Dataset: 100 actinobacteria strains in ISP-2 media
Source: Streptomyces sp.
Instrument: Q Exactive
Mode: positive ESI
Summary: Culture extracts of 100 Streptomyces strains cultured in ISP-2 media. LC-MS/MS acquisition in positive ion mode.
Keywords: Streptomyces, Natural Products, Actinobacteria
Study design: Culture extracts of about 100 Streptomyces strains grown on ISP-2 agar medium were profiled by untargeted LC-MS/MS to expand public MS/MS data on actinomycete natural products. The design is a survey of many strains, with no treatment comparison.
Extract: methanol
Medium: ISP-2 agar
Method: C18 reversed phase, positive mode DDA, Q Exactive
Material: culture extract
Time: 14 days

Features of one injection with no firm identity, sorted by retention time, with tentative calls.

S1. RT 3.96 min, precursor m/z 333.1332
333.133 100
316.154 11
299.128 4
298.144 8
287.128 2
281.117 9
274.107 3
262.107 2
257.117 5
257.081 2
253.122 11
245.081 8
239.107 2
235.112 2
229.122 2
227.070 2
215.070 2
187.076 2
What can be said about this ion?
Tentative composition C18H21O6+.
Peak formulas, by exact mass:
- 187.076: C12H11O2+ (C6H10O4 lost)
- 215.070: C13H11O3+ (C5H10O3 lost)
- 227.070: C14H11O3+ (C4H10O3 lost)
- 229.122: C15H17O2+ (C3H4O4 lost)
- 235.112: C17H15O+ (CH6O5 lost)
- 239.107: C16H15O2+ (C2H6O4 lost)
- 245.081: C14H13O4+ (C4H8O2 lost)
- 253.122: C17H17O2+ (CH4O4 lost)
- 257.081: C15H13O4+ (C3H8O2 lost)
- 257.117: C16H17O3+ (C2H4O3 lost)
- 287.128: C17H19O4+ (CH2O2 lost)
- 333.133: C18H21O6+ precursor

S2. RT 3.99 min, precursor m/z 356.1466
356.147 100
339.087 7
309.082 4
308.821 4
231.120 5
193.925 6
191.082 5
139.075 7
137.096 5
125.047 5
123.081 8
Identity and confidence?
Tentative composition C18H23NNaO5+. This ion alone may not settle the call.

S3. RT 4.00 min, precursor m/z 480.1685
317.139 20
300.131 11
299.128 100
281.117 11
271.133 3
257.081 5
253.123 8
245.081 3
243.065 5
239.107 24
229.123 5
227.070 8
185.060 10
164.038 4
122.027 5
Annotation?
Tentative composition C23H30NO8S+.
Peak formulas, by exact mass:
- 122.027: C3H8NO2S+
- 185.060: C12H9O2+
- 227.070: C14H11O3+
- 229.123: C15H17O2+
- 239.107: C16H15O2+
- 243.065: C14H11O4+
- 253.123: C17H17O2+
- 257.081: C15H13O4+
- 281.117: C18H17O3+ (C5H13NO5S lost)
- 299.128: C18H19O4+ (C5H11NO4S lost)
- 317.139: C18H21O5+ (C5H9NO3S lost)

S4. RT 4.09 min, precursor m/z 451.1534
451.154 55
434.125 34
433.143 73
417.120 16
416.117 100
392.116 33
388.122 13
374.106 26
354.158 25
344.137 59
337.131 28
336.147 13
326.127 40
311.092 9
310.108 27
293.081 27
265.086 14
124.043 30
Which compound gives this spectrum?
Likely formula C21H26N2O7S ([M+H]+, ion C21H27N2O7S+).
Peak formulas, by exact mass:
- 124.043: C3H10NO2S+
- 310.108: C18H16NO4+ (C3H11NO3S lost)
- 336.147: C20H20N2O3+•
- 344.137: C18H20N2O5+•
- 354.158: C20H22N2O4+•
- 374.106: C19H20NO5S+ (C2H7NO2 lost)
- 388.122: C20H22NO5S+ (CH5NO2 lost)
- 392.116: C19H22NO6S+ (C2H5NO lost)
- 416.117: C21H22NO6S+ (H2O + NH3 lost)
- 433.143: C21H25N2O6S+ (H2O lost)
- 434.125: C21H24NO7S+ (NH3 lost)
- 451.154: C21H27N2O7S+ precursor

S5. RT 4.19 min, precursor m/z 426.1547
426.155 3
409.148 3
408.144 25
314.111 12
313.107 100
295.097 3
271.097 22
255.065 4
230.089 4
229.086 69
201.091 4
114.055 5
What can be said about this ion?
Tentative composition C23H24NO7+.
Peak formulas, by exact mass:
- 114.055: C5H8NO2+
- 229.086: C14H13O3+ (C9H11NO4 lost)
- 255.065: C15H11O4+ (C8H13NO3 lost)
- 271.097: C16H15O4+ (C7H9NO3 lost)
- 313.107: C18H17O5+ (C5H7NO2 lost)
- 408.144: C23H22NO6+ (H2O lost)
- 426.155: C23H24NO7+ precursor

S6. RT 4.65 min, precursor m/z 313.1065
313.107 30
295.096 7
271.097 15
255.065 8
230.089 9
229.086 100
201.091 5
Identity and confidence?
Likely formula C18H16O5 ([M+H]+, ion C18H17O5+).
Chance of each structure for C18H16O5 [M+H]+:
- Phaeochromycin C, CCCc1cc(=O)c2c(Cc3cc(O)cc(=O)o3)cccc2o1 (26%)
- Phaeochromycin A, CCCc1cc(O)c2c(O)cccc2c1-c1cc(O)cc(=O)o1 (25%)
- 2,6-diacetyl-8,9b-dimethyldibenzofuran-1,3-dione, CC(=O)c1cc(C)cc2c1OC1=CC(=O)C(C(C)=O)C(=O)C12C (5%)
- other (44%)
Peak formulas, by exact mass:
- 201.091: C13H13O2+ (C5H4O3 lost)
- 229.086: C14H13O3+ (C4H4O2 lost)
- 255.065: C15H11O4+ (C3H6O lost)
- 271.097: C16H15O4+ (C2H2O lost)
- 295.096: C18H15O4+ (H2O lost)
- 313.107: C18H17O5+ precursor

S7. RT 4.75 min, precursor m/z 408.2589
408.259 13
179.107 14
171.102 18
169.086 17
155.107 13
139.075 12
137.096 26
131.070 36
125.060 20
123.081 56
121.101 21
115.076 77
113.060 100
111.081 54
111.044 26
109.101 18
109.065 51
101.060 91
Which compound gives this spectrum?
Likely formula C19H34O8 ([M+NH4]+, ion C19H38NO8+).
Peak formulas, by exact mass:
- 101.060: C5H9O2+
- 109.065: C7H9O+
- 109.101: C8H13+
- 111.044: C6H7O2+
- 111.081: C7H11O+
- 113.060: C6H9O2+
- 115.076: C6H11O2+
- 121.101: C9H13+
- 123.081: C8H11O+
- 125.060: C7H9O2+
- 131.070: C6H11O3+
- 137.096: C9H13O+
- 139.075: C8H11O2+
- 155.107: C9H15O2+
- 169.086: C9H13O3+
- 171.102: C9H15O3+
- 179.107: C11H15O2+
- 408.259: C19H38NO8+ precursor

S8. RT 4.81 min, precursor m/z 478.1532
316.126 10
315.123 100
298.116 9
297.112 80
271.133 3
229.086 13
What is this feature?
Tentative composition C23H28NO8S+.
Peak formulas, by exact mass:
- 229.086: C14H13O3+
- 297.112: C18H17O4+ (C5H11NO4S lost)
- 315.123: C18H19O5+ (C5H9NO3S lost)

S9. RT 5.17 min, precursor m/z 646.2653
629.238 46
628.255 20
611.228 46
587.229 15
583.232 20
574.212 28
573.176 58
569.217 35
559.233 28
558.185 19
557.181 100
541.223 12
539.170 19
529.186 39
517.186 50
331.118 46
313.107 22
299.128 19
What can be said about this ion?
Tentative composition C36H40NO10+.
Peak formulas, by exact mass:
- 299.128: C18H19O4+
- 313.107: C18H17O5+
- 331.118: C18H19O6+
- 517.186: C30H29O8+ (C6H11NO2 lost)
- 529.186: C31H29O8+ (C5H11NO2 lost)
- 541.223: C33H33O7+ (C3H7NO3 lost)
- 557.181: C32H29O9+ (C4H11NO lost)
- 559.233: C33H35O8+ (C3H5NO2 lost)
- 569.217: C34H33O8+ (C2H7NO2 lost)
- 573.176: C32H29O10+ (C4H11N lost)
- 583.232: C35H35O8+ (CH5NO2 lost)
- 587.229: C34H35O9+ (C2H5NO lost)
- 611.228: C36H35O9+ (H2O + NH3 lost)
- 628.255: C36H38NO9+ (H2O lost)
- 629.238: C36H37O10+ (NH3 lost)

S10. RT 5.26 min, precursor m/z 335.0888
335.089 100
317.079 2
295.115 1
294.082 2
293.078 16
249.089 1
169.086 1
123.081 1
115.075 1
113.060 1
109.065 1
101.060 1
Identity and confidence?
Likely formula C18H16O5 ([M+Na]+, ion C18H16NaO5+).
Peak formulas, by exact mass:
- 101.060: C5H9O2+
- 109.065: C7H9O+
- 113.060: C6H9O2+
- 115.075: C6H11O2+
- 123.081: C8H11O+
- 249.089: C15H14NaO2+ (C3H2O3 lost)
- 293.078: C16H14NaO4+ (C2H2O lost)
- 317.079: C18H14NaO4+ (H2O lost)
- 335.089: C18H16NaO5+ precursor

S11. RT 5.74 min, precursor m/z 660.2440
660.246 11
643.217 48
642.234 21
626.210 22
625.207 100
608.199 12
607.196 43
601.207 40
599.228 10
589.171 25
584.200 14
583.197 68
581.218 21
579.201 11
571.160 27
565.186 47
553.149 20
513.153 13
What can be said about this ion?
Tentative composition C36H38NO11+.
Peak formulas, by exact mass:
- 513.153: C30H25O8+ (C6H13NO3 lost)
- 565.186: C34H29O8+ (C2H9NO3 lost)
- 571.160: C32H27O10+ (C4H11NO lost)
- 579.201: C35H31O8+ (CH7NO3 lost)
- 581.218: C35H33O8+ (CH5NO3 lost)
- 583.197: C34H31O9+ (C2H7NO2 lost)
- 589.171: C32H29O11+ (C4H9N lost)
- 599.228: C35H35O9+ (CH3NO2 lost)
- 601.207: C34H33O10+ (C2H5NO lost)
- 607.196: C36H31O9+ (2 H2O + NH3 lost)
- 625.207: C36H33O10+ (H2O + NH3 lost)
- 642.234: C36H36NO10+ (H2O lost)
- 643.217: C36H35O11+ (NH3 lost)
- 660.246: C36H38NO11+ precursor

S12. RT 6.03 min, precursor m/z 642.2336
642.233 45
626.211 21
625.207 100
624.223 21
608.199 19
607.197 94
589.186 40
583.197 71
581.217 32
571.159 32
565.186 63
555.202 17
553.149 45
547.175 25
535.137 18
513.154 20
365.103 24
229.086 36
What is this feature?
Formula candidates: C36H36NO10+ (score 0.80, explains 85%); C29H41NO13P+ (score 0.16, explains 96%). If C36H36NO10+: fragment formulas: 625.207 C36H33O10+, 624.223 C36H34NO9+, 607.197 C36H31O9+, 589.186 C36H29O8+, 583.197 C34H31O9+, 581.217 C35H33O8+, 571.159 C32H27O10+, 565.186 C34H29O8+, 555.202 C33H31O8+, 553.149 C32H25O9+, 547.175 C34H27O7+, 513.154 C30H25O8+, 365.103 C21H17O6+, 229.086 C14H13O3+. Precursor loses NH3 to 625.207, H2O to 624.223, H2O + NH3 to 607.197.

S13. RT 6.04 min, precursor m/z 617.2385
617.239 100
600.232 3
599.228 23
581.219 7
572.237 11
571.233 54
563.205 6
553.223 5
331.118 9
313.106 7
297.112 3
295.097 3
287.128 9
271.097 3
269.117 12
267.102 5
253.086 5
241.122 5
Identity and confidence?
Likely formula C35H36O10 ([M+H]+, ion C35H37O10+).
Peak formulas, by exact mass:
- 241.122: C16H17O2+
- 253.086: C16H13O3+
- 267.102: C17H15O3+
- 269.117: C17H17O3+
- 271.097: C16H15O4+
- 287.128: C17H19O4+
- 295.097: C18H15O4+
- 297.112: C18H17O4+
- 313.106: C18H17O5+
- 331.118: C18H19O6+
- 553.223: C34H33O7+ (CH2O2 + H2O lost)
- 563.205: C35H31O7+ (3 H2O lost)
- 571.233: C34H35O8+ (CH2O2 lost)
- 581.219: C35H33O8+ (2 H2O lost)
- 599.228: C35H35O9+ (H2O lost)
- 617.239: C35H37O10+ precursor

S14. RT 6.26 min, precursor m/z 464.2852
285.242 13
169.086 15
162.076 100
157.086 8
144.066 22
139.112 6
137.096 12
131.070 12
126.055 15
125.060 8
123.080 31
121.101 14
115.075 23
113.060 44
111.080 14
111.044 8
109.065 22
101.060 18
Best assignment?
Formula candidates: C22H42NO9+ (score 0.71, explains 97%). The first would be C22H38O9 as [M+NH4]+. If C22H42NO9+: peaks explained: 285.242 C17H33O3+, 169.086 C9H13O3+, 162.076 C6H12NO4+, 157.086 C8H13O3+, 139.112 C9H15O+, 137.096 C9H13O+, 131.070 C6H11O3+, 125.060 C7H9O2+, 123.080 C8H11O+, 121.101 C9H13+, 115.075 C6H11O2+, 113.060 C6H9O2+, 111.080 C7H11O+, 111.044 C6H7O2+, 109.065 C7H9O+, 101.060 C5H9O2+.

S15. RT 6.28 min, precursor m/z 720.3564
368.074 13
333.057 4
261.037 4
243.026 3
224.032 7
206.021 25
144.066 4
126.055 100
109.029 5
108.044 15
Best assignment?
Formula candidates: C30H59NO16P+ (score 0.23, explains 94%). By mass alone: 126.055 C6H8NO2+, 108.044 C6H6NO+.
